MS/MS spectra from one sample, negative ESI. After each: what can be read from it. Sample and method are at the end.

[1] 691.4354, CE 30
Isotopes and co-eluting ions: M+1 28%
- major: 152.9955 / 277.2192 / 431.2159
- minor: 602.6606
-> The ion is C39H64O8P-. This scan alone may not settle the call. Observed at 9.1 min.

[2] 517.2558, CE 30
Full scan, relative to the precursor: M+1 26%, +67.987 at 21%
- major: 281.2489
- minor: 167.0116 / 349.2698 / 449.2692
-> Ion C23H43NaO9P-, likely [M-H+HCOONa]- of C22H43O7P; structure open. Class: Glycerophospholipids. Another ion of the same compound would help confirm this. Estimated probability 0.86. Observed at 9.1 min.

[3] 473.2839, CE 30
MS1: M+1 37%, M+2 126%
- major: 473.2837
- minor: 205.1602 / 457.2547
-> The ion is C28H42O4P-. This scan alone may not settle the call. Observed at 9.1 min.

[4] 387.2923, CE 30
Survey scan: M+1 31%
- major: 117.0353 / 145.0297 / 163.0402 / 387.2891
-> Ion C25H39O3-, likely [M-H]- of C25H40O3; structure open. Class: Cinnamic acids and derivatives. Estimated probability 0.77. Observed at 9.2 min.
Possible structures for C25H40O3 [M-H]- (probability): Hexadecyl 3-(4-hydroxyphenyl)prop-2-enoate, CCCCCCCCCCCCCCCCOC(=O)C=Cc1ccc(O)cc1 (0.39); other (0.61)

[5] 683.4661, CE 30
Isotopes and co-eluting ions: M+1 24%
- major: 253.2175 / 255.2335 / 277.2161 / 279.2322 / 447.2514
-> Ion C38H68O8P-, likely [M-H]- of C38H69O8P; structure open. Class: Glycerophospholipids. Estimated probability 0.84. Observed at 9.2 min.
Possible structures for C38H69O8P [M-H]- (probability): CCCCCC=CCC=CCCCCCCCC(=O)OC(COC(=O)CCCCCCCC=CCCCCCC)COP(=O)(O)OC (0.19); CCCCCC=CCC=CCCCCCCCC(=O)OC(COC(=O)CCCCCCCC=CCCCCC)COP(=O)(O)OCC (0.05); CCCCCC=CCC=CCCCCCCCC(=O)OCC(COP(=O)(O)OC)OC(=O)CCCCCCCC=CCCCCCC (in silico) (0.04); other (0.72)

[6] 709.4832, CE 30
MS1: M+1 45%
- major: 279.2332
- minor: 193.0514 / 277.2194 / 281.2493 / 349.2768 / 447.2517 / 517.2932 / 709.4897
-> Ion C40H70O8P-, likely [M-H]- of C40H71O8P; structure open. Class: Glycerophospholipids. Estimated probability 0.88. Observed at 9.3 min.

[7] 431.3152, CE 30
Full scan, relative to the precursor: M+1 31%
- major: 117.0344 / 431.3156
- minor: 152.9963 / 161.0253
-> Ion C27H43O4-, likely [M-H]- of C27H44O4; structure open. This scan alone may not settle the call. Estimated probability 0.92. Observed at 9.3 min.

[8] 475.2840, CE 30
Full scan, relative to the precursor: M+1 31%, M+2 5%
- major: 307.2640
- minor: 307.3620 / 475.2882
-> Ion C24H44O7P-, likely [M-H]- of C24H45O7P; structure open. This scan alone may not settle the call. Estimated probability 0.78. Observed at 9.3 min.
Possible structures for C24H45O7P [M-H]- (probability): CCCCCC=CCC=CCCCCCCCCCC(=O)OCC(O)COP(=O)(O)OC (in silico) (0.10); other (0.90)

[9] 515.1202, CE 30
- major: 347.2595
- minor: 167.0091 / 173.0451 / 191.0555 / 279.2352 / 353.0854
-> The ion is C25H23O12-. Much of the strong signal is not assigned to this ion. The spectrum may be mixed. Observed at 9.3 min.

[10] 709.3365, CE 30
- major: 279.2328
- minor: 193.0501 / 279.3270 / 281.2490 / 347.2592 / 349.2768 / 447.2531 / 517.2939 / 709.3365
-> Tentative formulas, best first: C38H49N2O11- 0.22. The spectrum may be mixed. Observed at 9.4 min.

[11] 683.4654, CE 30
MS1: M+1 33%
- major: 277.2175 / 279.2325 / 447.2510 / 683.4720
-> Tentative composition C38H68O8P-. Estimated probability 0.78. Observed at 9.4 min.

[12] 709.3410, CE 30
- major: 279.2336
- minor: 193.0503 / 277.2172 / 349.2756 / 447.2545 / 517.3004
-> Tentative formulas, best first: C31H53N2O16- 0.27. The spectrum may be mixed. Observed at 9.4 min.

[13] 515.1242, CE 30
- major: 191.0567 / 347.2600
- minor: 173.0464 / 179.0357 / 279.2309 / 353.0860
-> The ion is C25H23O12-. Much of the strong signal is not assigned to this ion. Observed at 9.4 min.

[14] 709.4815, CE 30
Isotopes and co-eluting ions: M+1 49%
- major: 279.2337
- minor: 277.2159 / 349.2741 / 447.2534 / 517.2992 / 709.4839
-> Ion C40H70O8P-, likely [M-H]- of C40H71O8P; structure open. Class: Glycerophospholipids. Estimated probability 0.87. Observed at 9.4 min.

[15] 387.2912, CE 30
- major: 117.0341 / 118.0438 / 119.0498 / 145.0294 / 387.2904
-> Likely Hexadecyl 3-(4-hydroxyphenyl)prop-2-enoate, CCCCCCCCCCCCCCCCOC(=O)C=Cc1ccc(O)cc1 or a close isomer (C25H40O3, [M-H]-). Class: Cinnamic acids and derivatives. Estimated probability 0.73. Observed at 9.5 min.
Possible structures for C25H40O3 [M-H]- (probability): Hexadecyl 3-(4-hydroxyphenyl)prop-2-enoate, CCCCCCCCCCCCCCCCOC(=O)C=Cc1ccc(O)cc1 (0.73); octyl 3-(4-octoxyphenyl)prop-2-enoate, CCCCCCCCOC(=O)C=Cc1ccc(OCCCCCCCC)cc1 (0.03); other (0.24)

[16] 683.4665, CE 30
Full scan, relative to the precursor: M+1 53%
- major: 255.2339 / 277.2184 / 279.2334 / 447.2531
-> Ion C38H68O8P-, likely [M-H]- of C38H69O8P; structure open. Class: Glycerophospholipids. Estimated probability 0.94. Observed at 9.5 min.
Possible structures for C38H69O8P [M-H]- (probability): CCC=CCC=CCC=CCCCCCCCC(=O)OC(COC(=O)CCCCCCCCCCCCCCC)COP(=O)(O)OC (0.28); CCC=CCC=CCC=CCCCCCCCC(=O)OCC(COP(=O)(O)OC)OC(=O)CCCCCCCCCCCCCCC (in silico) (0.04); other (0.68)

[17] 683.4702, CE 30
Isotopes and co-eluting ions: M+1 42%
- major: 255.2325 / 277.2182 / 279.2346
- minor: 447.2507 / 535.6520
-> Ion C38H68O8P-, likely [M-H]- of C38H69O8P; structure open. Class: Glycerophospholipids. Estimated probability 0.96. Observed at 9.6 min.
Possible structures for C38H69O8P [M-H]- (probability): CCC=CCC=CCC=CCCCCCCCC(=O)OC(COC(=O)CCCCCCCCCCCCCCC)COP(=O)(O)OC (0.28); CCC=CCC=CCC=CCCCCCCCC(=O)OCC(COP(=O)(O)OC)OC(=O)CCCCCCCCCCCCCCC (in silico) (0.04); other (0.68)

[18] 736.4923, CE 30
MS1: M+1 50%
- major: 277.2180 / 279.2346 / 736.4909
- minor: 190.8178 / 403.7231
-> Ion C41H71NO8P-, likely [M-H]- of C41H72NO8P; structure open. Class: Glycerophospholipids. This scan alone may not settle the call. Estimated probability 0.82. Observed at 9.7 min.

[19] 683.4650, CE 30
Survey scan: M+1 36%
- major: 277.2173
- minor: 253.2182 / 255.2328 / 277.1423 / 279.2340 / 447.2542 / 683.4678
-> Ion C38H68O8P-, likely [M-H]- of C38H69O8P; structure open. Class: Glycerophospholipids. Estimated probability 0.97. Observed at 9.7 min.
Possible structures for C38H69O8P [M-H]- (probability): CCC=CCC=CCC=CCCCCCCCC(=O)OC(COC(=O)CCCCCCCCCCCCCCC)COP(=O)(O)OC (0.28); CCC=CCC=CCC=CCCCCCCCC(=O)OCC(COP(=O)(O)OC)OC(=O)CCCCCCCCCCCCCCC (in silico) (0.04); other (0.68)

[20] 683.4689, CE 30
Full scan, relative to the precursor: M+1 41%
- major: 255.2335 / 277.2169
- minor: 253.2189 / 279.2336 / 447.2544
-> Ion C38H68O8P-, likely [M-H]- of C38H69O8P; structure open. Class: Glycerophospholipids. Estimated probability 0.97. Observed at 9.8 min.
Possible structures for C38H69O8P [M-H]- (probability): CCC=CCC=CCC=CCCCCCCCC(=O)OC(COC(=O)CCCCCCCCCCCCCCC)COP(=O)(O)OC (0.28); CCC=CCC=CCC=CCCCCCCCC(=O)OCC(COP(=O)(O)OC)OC(=O)CCCCCCCCCCCCCCC (in silico) (0.04); other (0.68)

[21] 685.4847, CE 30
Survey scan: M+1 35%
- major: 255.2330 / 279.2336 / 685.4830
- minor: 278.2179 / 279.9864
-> A weak lead: PA 35:2, C38H71O8P, [M-H]-. Estimated probability 0.60. Observed at 9.8 min.

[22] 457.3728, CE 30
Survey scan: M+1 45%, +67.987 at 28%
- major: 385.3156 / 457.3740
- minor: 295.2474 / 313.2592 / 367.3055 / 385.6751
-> Tentative formulas, best first: C27H53O3S- 0.19. Observed at 9.8 min.

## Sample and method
Organism or sample type: Ipomoea batatas
Instrument: Shimadzu LCMS-9030
Study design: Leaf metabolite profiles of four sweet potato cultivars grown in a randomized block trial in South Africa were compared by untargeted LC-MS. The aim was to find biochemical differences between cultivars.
Preparation in this study: Leaves ground in liquid nitrogen, extracted with 80% ice-cold methanol, sonicated, centrifuged, filtered (0.22 µm). Reversed-phase C18 UHPLC, Shimadzu LCMS-9030 qTOF, negative mode.
This injection: method: reversed-phase C18, negative mode, Shimadzu LCMS-9030 qTOF; extract: 80% methanol; strain: Bellevue; material: leaves
Title: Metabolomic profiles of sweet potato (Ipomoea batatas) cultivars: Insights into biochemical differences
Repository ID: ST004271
